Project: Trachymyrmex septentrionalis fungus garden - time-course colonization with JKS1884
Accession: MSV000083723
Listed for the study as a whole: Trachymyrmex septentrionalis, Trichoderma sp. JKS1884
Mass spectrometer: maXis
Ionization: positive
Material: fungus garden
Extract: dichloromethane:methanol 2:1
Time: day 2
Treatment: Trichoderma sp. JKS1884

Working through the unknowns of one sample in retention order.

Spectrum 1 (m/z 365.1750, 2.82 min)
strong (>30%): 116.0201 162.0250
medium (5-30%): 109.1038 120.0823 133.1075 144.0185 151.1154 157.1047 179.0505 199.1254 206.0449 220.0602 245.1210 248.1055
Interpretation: Fragments with one fitting formula: 120.0823 C8H10N+.

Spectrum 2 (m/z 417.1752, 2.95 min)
strong (>30%): 234.1125 258.0873 [C13H12N3O3+]
medium (5-30%): 173.1313 178.0513 [C9H8NO3+] 259.0926
weak (<5%): 116.0736 159.0764 160.0637 166.0550 202.1093 235.1125 [C17H15O+] 239.0886 262.1238 417.1693
Interpretation: Best ion formula, uncertain: C20H25N4O6+.

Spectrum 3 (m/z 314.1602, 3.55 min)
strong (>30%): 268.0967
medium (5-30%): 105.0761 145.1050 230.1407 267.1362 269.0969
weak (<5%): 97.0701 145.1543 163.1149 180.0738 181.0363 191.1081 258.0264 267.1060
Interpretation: Formula candidates: C15H24NO6+ 0.12.

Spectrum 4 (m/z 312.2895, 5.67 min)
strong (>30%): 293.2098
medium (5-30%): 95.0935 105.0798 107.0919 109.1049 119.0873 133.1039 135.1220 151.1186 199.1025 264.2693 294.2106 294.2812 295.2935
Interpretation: Best ion formula, uncertain: C19H38NO2+. Much of the strong signal is not assigned to this ion.

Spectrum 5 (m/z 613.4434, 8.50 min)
strong (>30%): 207.0993 [C10H16NaO3+] 247.1303 [C13H20NaO3+] 317.2086 [C18H30NaO3+] 335.2164 613.4426 [precursor]
medium (5-30%): 195.0991 [C9H16NaO3+] 206.1287 208.1045 235.1280 248.1378 277.2193 [C18H29O2+] 301.2121 319.2262 336.2267
Interpretation: Best ion formula, uncertain: C36H62NaO6+.

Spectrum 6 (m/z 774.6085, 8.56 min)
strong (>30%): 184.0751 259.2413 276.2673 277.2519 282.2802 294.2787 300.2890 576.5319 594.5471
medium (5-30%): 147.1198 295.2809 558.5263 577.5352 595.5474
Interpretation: Losses from the precursor: C6H12O6 to 594.5471.

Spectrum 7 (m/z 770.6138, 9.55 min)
strong (>30%): 262.2533 [C18H32N+]
medium (5-30%): 109.1099 110.1098 165.1184 250.2589 251.2562 263.2586 328.3199 377.3142 572.5358 [C42H68+•] 573.5417 590.5524 [C38H72NO3+] 604.5228 770.6111 [precursor]
Interpretation: Likely formula C44H83NO9 ([M+H]+, ion C44H84NO9+). Likely class: Sphingolipids.

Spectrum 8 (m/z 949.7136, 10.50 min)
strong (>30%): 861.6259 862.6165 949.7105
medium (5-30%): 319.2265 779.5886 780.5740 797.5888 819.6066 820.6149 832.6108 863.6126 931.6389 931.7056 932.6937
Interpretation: Losses from the precursor: NH3 to 932.6937, H2O to 931.7056.
